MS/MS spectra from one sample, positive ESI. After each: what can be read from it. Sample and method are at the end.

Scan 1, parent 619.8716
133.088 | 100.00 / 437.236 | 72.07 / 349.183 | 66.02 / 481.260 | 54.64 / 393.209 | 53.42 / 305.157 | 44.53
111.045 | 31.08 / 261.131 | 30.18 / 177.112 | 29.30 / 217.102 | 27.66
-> Reads as inorganic or metal-containing ion. This scan alone may not settle the call. Retention 4.9 min.

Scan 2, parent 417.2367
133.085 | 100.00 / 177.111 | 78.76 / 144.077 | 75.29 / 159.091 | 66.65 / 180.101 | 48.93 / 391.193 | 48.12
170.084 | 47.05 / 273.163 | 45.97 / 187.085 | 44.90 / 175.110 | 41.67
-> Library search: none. Candidate ion formulas, none certain: C23H33N2O5+ (95% of fragment height). Retention 4.6 min.

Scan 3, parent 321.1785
150.090 | 100.00 "C9H12NO+ (loss of C8H13NO3)" / 108.081 | 84.77 "C7H10N+" / 136.075 | 79.69 "C8H10NO+ (loss of C9H15NO3)" / 168.101 | 71.78 "C9H14NO2+ (loss of C8H11NO2)" / 178.085 | 39.06 "C10H12NO2+ (loss of C7H13NO2)" / 196.096 | 21.86 "C10H14NO3+ (loss of C7H11NO)"
126.090 | 16.74 "C7H12NO+ (loss of C10H13NO3)" / 169.104 | 13.90 / 233.164 | 10.31 "C14H21N2O+ (loss of C3H4O3)" / 151.094 | 8.70
-> Likely formula C17H24N2O4 ([M+H]+, ion C17H25N2O4+). Retention 5.1 min.

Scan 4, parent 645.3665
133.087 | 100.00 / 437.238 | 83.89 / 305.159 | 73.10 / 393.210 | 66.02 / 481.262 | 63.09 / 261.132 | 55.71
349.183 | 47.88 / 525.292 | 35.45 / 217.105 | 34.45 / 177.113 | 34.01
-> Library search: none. No formula scored well. Retention 4.9 min.

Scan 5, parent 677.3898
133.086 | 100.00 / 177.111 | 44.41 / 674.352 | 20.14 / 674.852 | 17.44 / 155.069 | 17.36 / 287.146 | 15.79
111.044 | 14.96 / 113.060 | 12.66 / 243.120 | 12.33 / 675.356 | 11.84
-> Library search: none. Candidate ion formulas, none certain: C37H57O11+ (80% of fragment height). Retention 5.0 min.

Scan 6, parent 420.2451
420.246 | 100.00 "precursor" / 295.163 | 98.34 "C15H23N2O4+ (loss of C7H11NO)" / 168.101 | 73.78 "C9H14NO2+" / 194.103 | 60.40 "C7H16NO5+" / 249.159 | 55.66 "C14H21N2O2+ (loss of C8H13NO3)" / 180.100 | 39.53
277.149 | 32.67 / 108.082 | 21.68 "C7H10N+" / 233.066 | 20.85 / 321.179 | 18.98 "C17H25N2O4+ (loss of C5H9NO)"
-> Ion formula probably C22H34N3O5+. This scan alone may not settle the call. Retention 4.7 min.

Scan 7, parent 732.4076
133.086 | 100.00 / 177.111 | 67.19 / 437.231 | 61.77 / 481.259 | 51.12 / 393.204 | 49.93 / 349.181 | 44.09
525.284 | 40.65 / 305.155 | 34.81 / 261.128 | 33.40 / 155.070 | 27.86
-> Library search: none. Candidate ion formulas, none certain: C36H63NO12P+ (100% of fragment height). Retention 5.1 min.

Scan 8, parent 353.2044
170.117 | 100.00 "C9H16NO2+ (loss of C9H13NO3)" / 138.090 | 59.57 "C8H12NO+" / 110.060 | 45.78 "C6H8NO+" / 211.094 | 19.54 / 184.093 | 18.32 / 210.113 | 17.02 "C11H16NO3+ (loss of C7H13NO2)"
110.097 | 12.96 "C7H12N+" / 182.080 | 12.60 "C9H12NO3+ (loss of C9H17NO2)" / 152.066 | 11.65 / 166.080 | 11.65
-> Ion formula probably C18H29N2O5+. This scan alone may not settle the call. Retention 4.6 min.

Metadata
Organism or sample type: Homo sapiens
MS platform: maXis
Study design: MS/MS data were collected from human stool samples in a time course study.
Method: maXis instrument, MS/MS
Material: stool
Dataset: Human Stool Study from Human Stool
Keywords: Human, Time Course, Stool
